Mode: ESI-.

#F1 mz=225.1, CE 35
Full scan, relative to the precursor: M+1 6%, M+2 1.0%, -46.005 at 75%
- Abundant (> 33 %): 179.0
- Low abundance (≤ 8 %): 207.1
Best ion formula, uncertain: C7H13O8-. This scan alone may not settle the call. Retention time: 30.8 min.

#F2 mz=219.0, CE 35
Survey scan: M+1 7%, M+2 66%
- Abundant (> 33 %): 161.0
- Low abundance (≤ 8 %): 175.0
Best ion formula, uncertain: C8H5Cl2O3-. This scan alone may not settle the call. Retention time: 30.7 min.

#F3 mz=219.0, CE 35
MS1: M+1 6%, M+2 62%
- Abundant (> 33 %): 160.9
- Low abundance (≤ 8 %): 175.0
Best ion formula, uncertain: C8H5Cl2O3-. This scan alone may not settle the call. Retention time: 30.8 min.

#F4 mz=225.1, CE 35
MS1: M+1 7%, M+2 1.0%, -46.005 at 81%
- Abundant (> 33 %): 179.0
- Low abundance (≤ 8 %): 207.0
Best ion formula, uncertain: C7H13O8-. This scan alone may not settle the call. Retention time: 30.8 min.

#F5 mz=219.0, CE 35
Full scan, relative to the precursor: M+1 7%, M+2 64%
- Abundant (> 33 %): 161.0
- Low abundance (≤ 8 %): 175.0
Composition C8H5Cl2O3-; not identified further. This scan alone may not settle the call. Retention time: 30.7 min.

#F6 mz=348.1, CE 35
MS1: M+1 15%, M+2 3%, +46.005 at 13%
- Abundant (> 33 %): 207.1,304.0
Best ion formula, uncertain: C16H18N3O4S-. This scan alone may not settle the call. Retention time: 30.8 min.

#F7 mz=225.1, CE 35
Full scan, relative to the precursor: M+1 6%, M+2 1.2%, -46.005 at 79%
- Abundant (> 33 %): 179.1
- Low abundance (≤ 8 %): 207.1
Best ion formula, uncertain: C7H13O8-. This scan alone may not settle the call. Retention time: 30.7 min.

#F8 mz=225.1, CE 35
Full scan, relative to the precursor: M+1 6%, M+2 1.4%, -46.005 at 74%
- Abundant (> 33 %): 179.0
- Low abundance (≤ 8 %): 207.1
Best ion formula, uncertain: C7H13O8-. This scan alone may not settle the call. Retention time: 30.8 min.

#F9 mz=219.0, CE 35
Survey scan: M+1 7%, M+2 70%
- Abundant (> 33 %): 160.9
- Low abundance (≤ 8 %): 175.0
Best ion formula, uncertain: C8H5Cl2O3-. This scan alone may not settle the call. Retention time: 30.8 min.

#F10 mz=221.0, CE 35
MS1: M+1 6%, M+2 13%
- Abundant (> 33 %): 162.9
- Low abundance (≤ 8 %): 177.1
Composition C8H5Cl2O3-; not identified further. What was isolated is the M+2 isotope of that ion. Retention time: 30.7 min.

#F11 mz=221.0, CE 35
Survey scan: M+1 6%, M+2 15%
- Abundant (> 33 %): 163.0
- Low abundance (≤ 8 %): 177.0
Composition C8H5Cl2O3-; not identified further. What was isolated is the M+2 isotope of that ion. Retention time: 30.8 min.

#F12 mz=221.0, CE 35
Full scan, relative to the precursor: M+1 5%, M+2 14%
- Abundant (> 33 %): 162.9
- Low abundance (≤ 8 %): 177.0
Best ion formula, uncertain: C8H5Cl2O3-. What was isolated is the M+2 isotope of that ion. Retention time: 30.8 min.

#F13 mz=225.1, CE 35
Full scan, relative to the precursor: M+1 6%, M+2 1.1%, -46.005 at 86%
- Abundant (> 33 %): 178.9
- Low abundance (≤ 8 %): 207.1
Best ion formula, uncertain: C7H13O8-. This scan alone may not settle the call. Retention time: 30.7 min.

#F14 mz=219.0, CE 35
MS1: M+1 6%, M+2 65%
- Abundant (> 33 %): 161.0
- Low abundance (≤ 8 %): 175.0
Composition C8H5Cl2O3-; not identified further. Retention time: 30.7 min.

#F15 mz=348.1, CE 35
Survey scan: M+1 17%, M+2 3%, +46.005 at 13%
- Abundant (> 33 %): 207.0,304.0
Tentatively Ampicillin, CC1(C)SC2C(NC(=O)C(N)c3ccccc3)C(=O)N2C1C(=O)O or a related isomer (C16H19N3O4S, [M-H]-). This scan alone may not settle the call. Retention time: 30.7 min.
Possible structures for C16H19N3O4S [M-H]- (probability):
- Ampicillin, CC1(C)SC2C(NC(=O)C(N)c3ccccc3)C(=O)N2C1C(=O)O, p=0.68
- Penicillin T, CC1(C)SC2C(NC(=O)Cc3ccc(N)cc3)C(=O)N2C1C(=O)O, p=0.03
- other, p=0.29

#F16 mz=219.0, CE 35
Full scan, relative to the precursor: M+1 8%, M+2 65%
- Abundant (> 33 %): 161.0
Composition C8H5Cl2O3-; not identified further. This scan alone may not settle the call. Retention time: 30.8 min.

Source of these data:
Listed for the study as a whole: Jatropha curcas, blank sample
Acquired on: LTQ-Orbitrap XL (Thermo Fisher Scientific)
Sample: organism: Jatropha curcas; isolate: KDRI2022_SE15_JC0004; dev stage: stage 4; tissue: fruit
Project: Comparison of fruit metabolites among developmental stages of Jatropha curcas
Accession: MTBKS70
